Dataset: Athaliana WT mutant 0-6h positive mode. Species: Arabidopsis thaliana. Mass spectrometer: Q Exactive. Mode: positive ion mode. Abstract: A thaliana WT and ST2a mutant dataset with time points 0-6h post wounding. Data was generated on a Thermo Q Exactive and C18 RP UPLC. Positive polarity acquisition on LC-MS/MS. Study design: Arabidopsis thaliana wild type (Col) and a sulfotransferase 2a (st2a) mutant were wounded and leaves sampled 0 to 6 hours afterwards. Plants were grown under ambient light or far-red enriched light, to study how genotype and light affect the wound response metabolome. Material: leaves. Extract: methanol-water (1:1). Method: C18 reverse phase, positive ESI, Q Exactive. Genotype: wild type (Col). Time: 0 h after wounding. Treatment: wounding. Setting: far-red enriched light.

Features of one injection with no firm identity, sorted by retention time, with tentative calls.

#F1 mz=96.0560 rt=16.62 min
strong (>30%): 96.0561 [C4H6N3+ precursor] 54.0345 [C3H4N+] 81.0453 55.0297 [C2H3N2+] 69.0453 [C3H5N2+] 68.0501 55.0423
medium (5-30%): 81.0578 80.0501 55.0378 69.0580 69.0534 67.0298 [C3H3N2+] 56.0502 [C3H6N+] 79.0548
weak (<5%): 67.0423 79.0377
Ion formula probably C4H6N3+.
Chance of each structure for C4H5N3 [M+H]+: 14% 2-aminopyrimidine, Nc1ncccn1; 86% not listed

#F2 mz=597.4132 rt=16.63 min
strong (>30%): 79.0548 [C6H7+] 67.0549 [C5H7+] 291.1950 [C18H27O3+] 93.0703 [C7H9+] 91.0547 [C7H7+] 81.0704 [C6H9+] 55.0549 [C4H7+] 105.0702 [C8H9+] 69.0705 [C5H9+]
medium (5-30%): 95.0859 [C7H11+] 95.0495 [C6H7O+] 121.1013 [C9H13+] 223.1327 [C13H19O3+] 107.0858 [C8H11+] 119.0857 [C9H11+] 117.0700 [C9H9+] 69.0341 [C4H5O+] 597.4146 [C37H57O6+ precursor] 131.0855 [C10H11+] 109.1014 [C8H13+] 97.0287 [C5H5O2+] 145.1011 [C11H13+] 273.1845 [C18H25O2+] 133.1011 [C10H13+] 83.0860 [C6H11+] 135.1168 [C10H15+] 107.0495 [C7H7O+] 97.1016 [C7H13+]
Ion formula probably C37H57O6+.

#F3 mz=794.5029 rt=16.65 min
strong (>30%): 291.1950 [C18H27O3+] 79.0547 [C6H7+] 307.2263 [C19H31O3+] 67.0548 [C5H7+] 81.0704 [C6H9+] 91.0546 [C7H7+] 93.0702 [C7H9+]
medium (5-30%): 105.0701 [C8H9+] 69.0704 [C5H9+] 95.0859 [C7H11+] 223.1326 [C13H19O3+] 95.0495 [C6H7O+] 121.1013 [C9H13+] 107.0857 [C8H11+] 119.0857 [C9H11+] 135.1168 [C10H15+] 365.2321 [C21H33O5+] 273.1846 [C18H25O2+] 109.1014 [C8H13+] 131.0854 [C10H11+] 117.0700 [C9H9+] 184.0733 107.0493 [C7H7O+] 597.4147 [C37H57O6+] 69.0341 [C4H5O+] 81.0339 [C5H5O+] 147.0803 [C10H11O+] 133.1011 [C10H13+]
C43H72NO12+; most likely C43H68O12 as [M+NH4]+. No structure assigned.

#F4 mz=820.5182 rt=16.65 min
strong (>30%): 291.1949 307.2262 79.0547 [C6H7+] 67.0548 [C5H7+] 93.0703 [C7H9+] 81.0704 [C6H9+]
medium (5-30%): 91.0546 [C7H7+] 121.1013 [C9H13+] 107.0857 [C8H11+] 105.0701 [C8H9+] 69.0705 [C5H9+] 223.1325 [C13H19O3+] 95.0859 [C7H11+] 273.1841 95.0496 [C6H7O+] 365.2311 131.0855 [C10H11+] 69.0342 [C4H5O+] 97.0290 [C5H5O2+] 215.1797 [C16H23+] 135.1171 [C10H15+] 119.0861 [C9H11+] 133.1015 [C10H13+] 597.4144 [C37H57O6+] 145.1015 [C11H13+] 109.1016 [C8H13+] 189.1126 [C9H17O4+] 147.0804 [C10H11O+]
C45H74NO12+; most likely C45H70O12 as [M+NH4]+. No structure assigned.
Chance of each structure for C45H70O12 [M+NH4]+: 26% arabidopside B, CCC=CCC1C(=O)C=CC1CCCCCCCC(=O)OCC(COC1OC(CO)C(O)C(O)C1O)OC(=O)CCCCCCCC1C=CC(=O)C1CC=CCC; 74% not listed

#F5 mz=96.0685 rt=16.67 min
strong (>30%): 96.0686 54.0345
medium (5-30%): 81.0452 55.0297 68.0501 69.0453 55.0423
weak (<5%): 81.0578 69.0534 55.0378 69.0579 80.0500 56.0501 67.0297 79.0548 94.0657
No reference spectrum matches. No formula scored well. Small ions: 81.0452 C4H5N2+, 80.0500 C5H6N+, 69.0453 C3H5N2+, 68.0501 C4H6N+, 67.0297 C3H3N2+, 56.0501 C3H6N+, 55.0297 C2H3N2+, 54.0345 C3H4N+.

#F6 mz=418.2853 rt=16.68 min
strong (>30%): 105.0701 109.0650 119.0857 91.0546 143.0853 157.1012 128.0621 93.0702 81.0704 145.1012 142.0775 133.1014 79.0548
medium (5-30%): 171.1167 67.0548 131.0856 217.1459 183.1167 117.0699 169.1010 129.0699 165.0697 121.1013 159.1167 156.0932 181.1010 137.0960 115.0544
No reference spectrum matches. Tentative formulas, best first: C27H36N3O+ (score 0.28, explains 100%). Small ions: 171.1167 C13H15+, 169.1010 C13H13+, 159.1167 C12H15+, 157.1012 C12H13+, 145.1012 C11H13+, 143.0853 C11H11+, 133.1014 C10H13+, 131.0856 C10H11+, 129.0699 C10H9+, 121.1013 C9H13+, 119.0857 C9H11+, 117.0699 C9H9+, 115.0544 C9H7+, 109.0650 C7H9O+, 105.0701 C8H9+, 93.0702 C7H9+, 91.0546 C7H7+, 81.0704 C6H9+, 79.0548 C6H7+, 67.0548 C5H7+. Commonly read as 91.0546 (benzyl or tropylium), though other structures fit.

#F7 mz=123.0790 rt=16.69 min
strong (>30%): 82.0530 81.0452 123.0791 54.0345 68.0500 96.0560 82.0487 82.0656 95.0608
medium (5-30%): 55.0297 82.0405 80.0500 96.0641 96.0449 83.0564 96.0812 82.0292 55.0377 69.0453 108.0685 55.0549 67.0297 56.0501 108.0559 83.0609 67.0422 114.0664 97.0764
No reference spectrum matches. No formula scored well. Small ions: 108.0559 C5H6N3+, 96.0560 C4H6N3+, 95.0608 C5H7N2+, 83.0609 C4H7N2+, 82.0656 C5H8N+, 81.0452 C4H5N2+, 80.0500 C5H6N+, 69.0453 C3H5N2+, 68.0500 C4H6N+, 67.0297 C3H3N2+, 56.0501 C3H6N+, 55.0549 C4H7+, 55.0297 C2H3N2+, 54.0345 C3H4N+.

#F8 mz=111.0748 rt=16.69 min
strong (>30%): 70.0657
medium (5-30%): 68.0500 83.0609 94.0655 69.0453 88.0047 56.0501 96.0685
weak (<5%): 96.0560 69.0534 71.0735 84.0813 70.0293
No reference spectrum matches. No formula scored well.

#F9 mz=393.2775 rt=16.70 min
strong (>30%): 105.0702 [C8H9+] 91.0547 [C7H7+] 119.0857 [C9H11+] 95.0495 [C6H7O+] 93.0703 [C7H9+] 79.0548 [C6H7+] 145.1011 [C11H13+] 81.0704 [C6H9+] 133.1012 [C10H13+] 157.1012 [C12H13+] 159.1167 [C12H15+] 131.0855 [C10H11+] 107.0858 [C8H11+] 95.0859 [C7H11+] 143.0854 [C11H11+] 142.0777 [C11H10+•] 67.0549 [C5H7+]
medium (5-30%): 141.0698 [C11H9+] 117.0700 [C9H9+] 129.0699 [C10H9+] 155.0853 [C12H11+] 128.0620 [C10H8+•] 121.1014 [C9H13+] 169.1012 [C13H13+] 121.0649 [C8H9O+] 183.1165 [C14H15+] 173.1322 [C13H17+] 135.1168 [C10H15+]
C27H37O2+; most likely C27H36O2 as [M+H]+. No structure assigned. Likely class: Prenol lipids.
Chance of each structure for C27H36O2 [M+H]+: 28% 3-hydroxy-10'-apo-alpha-carotenal, CC(C=CC=O)=CC=CC=C(C)C=CC=C(C)C=CC1C(C)=CC(O)CC1(C)C; 72% not listed

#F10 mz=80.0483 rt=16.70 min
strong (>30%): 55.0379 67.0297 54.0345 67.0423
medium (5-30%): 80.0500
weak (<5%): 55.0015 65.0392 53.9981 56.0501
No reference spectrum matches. No formula scored well. Small ions: 54.0345 C3H4N+.

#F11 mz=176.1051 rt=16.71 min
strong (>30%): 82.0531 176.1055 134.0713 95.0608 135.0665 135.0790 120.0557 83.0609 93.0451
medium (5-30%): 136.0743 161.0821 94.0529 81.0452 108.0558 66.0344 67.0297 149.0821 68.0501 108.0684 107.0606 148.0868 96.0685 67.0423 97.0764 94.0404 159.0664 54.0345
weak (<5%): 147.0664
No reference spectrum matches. No formula scored well. Small ions: 148.0868 C8H10N3+, 134.0713 C7H8N3+, 120.0557 C6H6N3+, 108.0558 C5H6N3+, 107.0606 C6H7N2+, 97.0764 C5H9N2+, 83.0609 C4H7N2+, 68.0501 C4H6N+, 66.0344 C4H4N+, 54.0345 C3H4N+.

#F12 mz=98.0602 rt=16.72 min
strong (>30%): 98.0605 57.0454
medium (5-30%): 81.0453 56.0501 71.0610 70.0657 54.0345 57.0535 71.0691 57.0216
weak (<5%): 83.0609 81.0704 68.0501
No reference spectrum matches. No formula scored well. Neutral losses: CO to 70.0657, C2H2O to 56.0501. Small ions: 70.0657 C4H8N+, 57.0454 C2H5N2+, 56.0501 C3H6N+, 54.0345 C3H4N+. Commonly read as 70.0657 (proline immonium), though other structures fit.

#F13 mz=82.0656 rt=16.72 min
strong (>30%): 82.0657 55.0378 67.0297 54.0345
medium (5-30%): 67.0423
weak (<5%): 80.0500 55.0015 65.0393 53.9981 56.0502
C5H8N+; most likely C5H7N as [M+H]+. No structure assigned.

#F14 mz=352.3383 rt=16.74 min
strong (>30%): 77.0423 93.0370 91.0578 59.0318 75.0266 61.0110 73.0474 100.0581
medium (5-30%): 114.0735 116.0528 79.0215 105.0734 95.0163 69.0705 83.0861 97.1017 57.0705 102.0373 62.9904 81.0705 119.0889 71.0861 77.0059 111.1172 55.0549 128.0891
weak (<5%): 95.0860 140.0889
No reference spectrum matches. No formula scored well. Small ions: 111.1172 C8H15+, 97.1017 C7H13+, 83.0861 C6H11+, 81.0705 C6H9+, 71.0861 C5H11+, 69.0705 C5H9+, 57.0705 C4H9+, 55.0549 C4H7+.

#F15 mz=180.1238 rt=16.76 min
strong (>30%): 138.0854 180.1242 [C8H14N5+ precursor] 137.0821 [C6H9N4+] 96.0641 95.0607 [C5H7N2+] 97.0764 [C5H9N2+]
medium (5-30%): 68.0501 [C4H6N+] 139.0977 [C6H11N4+] 138.1025 [C7H12N3+] 138.0794 69.0534 122.0713 [C6H8N3+] 69.0453 [C3H5N2+] 70.0657 [C4H8N+] 112.0871 [C5H10N3+] 55.0549 [C4H7+] 81.0452 [C4H5N2+] 110.0714 [C5H8N3+] 163.0974 [C8H11N4+] 80.0500 [C5H6N+] 82.0530 83.0609 [C4H7N2+] 56.0501 [C3H6N+] 96.0559 [C4H6N3+] 113.9639 120.0557 [C6H6N3+] 72.0813 [C4H10N+] 67.0297 [C3H3N2+]
Ion formula probably C8H14N5+.

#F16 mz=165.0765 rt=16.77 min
strong (>30%): 122.0714 [C6H8N3+] 124.0870 83.0609 [C4H7N2+]
medium (5-30%): 81.0452 [C4H5N2+] 95.0608 [C5H7N2+] 123.0666 [C5H7N4+] 165.0770 [C7H9N4O+ precursor] 68.0500 [C4H6N+] 56.0501 [C3H6N+] 97.0763 [C5H9N2+] 148.0868 138.1025 110.0715 [C5H8N3+] 107.0606 [C6H7N2+] 124.0506 [C5H6N3O+] 123.0917 125.0948 54.0345 [C3H4N+] 70.0657 [C4H8N+] 123.0791 80.0500 [C5H6N+] 96.0560 [C4H6N3+] 67.0296 [C3H3N2+] 69.0453 [C3H5N2+] 82.0656 [C5H8N+] 108.0558 [C5H6N3+]
weak (<5%): 111.0793 121.0760
C7H9N4O+; most likely C7H8N4O as [M+H]+. No structure assigned.

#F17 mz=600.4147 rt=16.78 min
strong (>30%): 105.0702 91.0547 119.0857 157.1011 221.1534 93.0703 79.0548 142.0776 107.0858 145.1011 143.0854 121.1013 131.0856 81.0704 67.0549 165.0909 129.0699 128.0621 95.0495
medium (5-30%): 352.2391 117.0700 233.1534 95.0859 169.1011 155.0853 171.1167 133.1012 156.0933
Ion formula probably C40H55O4+. The selected precursor is its M+1 isotope peak.

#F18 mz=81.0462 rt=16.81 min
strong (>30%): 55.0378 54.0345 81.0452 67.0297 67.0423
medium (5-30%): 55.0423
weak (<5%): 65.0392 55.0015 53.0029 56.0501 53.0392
C4H5N2+; most likely C4H4N2 as [M+H]+. No structure assigned.

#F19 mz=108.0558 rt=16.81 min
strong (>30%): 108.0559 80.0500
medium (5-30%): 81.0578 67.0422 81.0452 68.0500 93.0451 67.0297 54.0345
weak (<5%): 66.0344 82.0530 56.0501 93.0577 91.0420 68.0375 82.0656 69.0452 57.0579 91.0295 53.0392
C5H6N3+; most likely C5H5N3 as [M+H]+. No structure assigned.
